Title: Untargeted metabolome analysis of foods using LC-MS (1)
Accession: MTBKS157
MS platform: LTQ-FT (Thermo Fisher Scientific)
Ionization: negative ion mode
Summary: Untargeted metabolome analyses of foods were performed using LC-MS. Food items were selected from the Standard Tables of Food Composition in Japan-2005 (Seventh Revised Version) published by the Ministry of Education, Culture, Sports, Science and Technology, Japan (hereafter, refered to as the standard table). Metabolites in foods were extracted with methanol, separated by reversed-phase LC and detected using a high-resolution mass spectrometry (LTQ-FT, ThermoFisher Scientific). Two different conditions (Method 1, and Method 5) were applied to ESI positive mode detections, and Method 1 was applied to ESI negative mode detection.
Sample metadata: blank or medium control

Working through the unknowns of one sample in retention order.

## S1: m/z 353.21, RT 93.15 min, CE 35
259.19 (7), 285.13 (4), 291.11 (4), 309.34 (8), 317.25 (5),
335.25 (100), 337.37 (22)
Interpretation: Tentative composition C23H29O3-. This spectrum alone may not be enough to confirm it.

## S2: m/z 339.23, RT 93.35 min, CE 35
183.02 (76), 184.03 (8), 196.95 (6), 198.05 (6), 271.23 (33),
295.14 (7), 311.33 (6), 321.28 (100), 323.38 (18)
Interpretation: Tentative composition C23H31O2-. This spectrum alone may not be enough to confirm it.

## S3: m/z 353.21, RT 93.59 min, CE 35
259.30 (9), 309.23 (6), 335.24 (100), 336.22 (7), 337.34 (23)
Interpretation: Tentative composition C23H29O3-. This spectrum alone may not be enough to confirm it.

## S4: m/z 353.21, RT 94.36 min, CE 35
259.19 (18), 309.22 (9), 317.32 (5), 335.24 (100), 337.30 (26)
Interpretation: Tentative composition C23H29O3-. This spectrum alone may not be enough to confirm it.

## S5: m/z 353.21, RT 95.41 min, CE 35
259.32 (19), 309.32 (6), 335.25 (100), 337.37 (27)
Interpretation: Tentative composition C23H29O3-. This spectrum alone may not be enough to confirm it.

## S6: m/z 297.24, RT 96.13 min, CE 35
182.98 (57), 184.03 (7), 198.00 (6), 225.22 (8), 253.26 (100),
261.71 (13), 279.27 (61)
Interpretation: Tentative composition C18H33O3-. This spectrum alone may not be enough to confirm it.

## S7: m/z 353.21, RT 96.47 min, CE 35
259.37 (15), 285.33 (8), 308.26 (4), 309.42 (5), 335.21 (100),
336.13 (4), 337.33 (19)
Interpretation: Tentative composition C23H29O3-. This spectrum alone may not be enough to confirm it.

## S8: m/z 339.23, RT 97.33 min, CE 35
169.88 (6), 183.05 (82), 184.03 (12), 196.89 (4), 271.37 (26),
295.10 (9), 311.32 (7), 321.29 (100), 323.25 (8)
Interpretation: Tentative composition C23H31O2-. This spectrum alone may not be enough to confirm it.

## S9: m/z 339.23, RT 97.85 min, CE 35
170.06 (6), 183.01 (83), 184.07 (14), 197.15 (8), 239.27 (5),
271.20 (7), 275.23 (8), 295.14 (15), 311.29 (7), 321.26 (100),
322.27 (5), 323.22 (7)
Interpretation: Tentative composition C23H31O2-. This spectrum alone may not be enough to confirm it.

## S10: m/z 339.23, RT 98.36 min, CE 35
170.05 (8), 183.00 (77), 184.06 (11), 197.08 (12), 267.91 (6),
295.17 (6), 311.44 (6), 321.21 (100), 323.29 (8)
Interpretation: Tentative composition C23H31O2-. This spectrum alone may not be enough to confirm it.

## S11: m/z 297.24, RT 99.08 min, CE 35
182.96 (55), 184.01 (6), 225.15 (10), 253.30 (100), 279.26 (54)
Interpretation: Tentative composition C18H33O3-. This spectrum alone may not be enough to confirm it.

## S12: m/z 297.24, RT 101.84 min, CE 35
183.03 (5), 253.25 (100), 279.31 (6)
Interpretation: Tentative composition C18H33O3-. This ion alone may not settle the call.

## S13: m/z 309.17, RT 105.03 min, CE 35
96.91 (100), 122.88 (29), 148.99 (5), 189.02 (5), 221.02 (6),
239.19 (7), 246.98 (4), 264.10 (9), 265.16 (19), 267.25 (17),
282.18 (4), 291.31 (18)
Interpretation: Tentative composition C14H29O5S-. This spectrum alone may not be enough to confirm it.
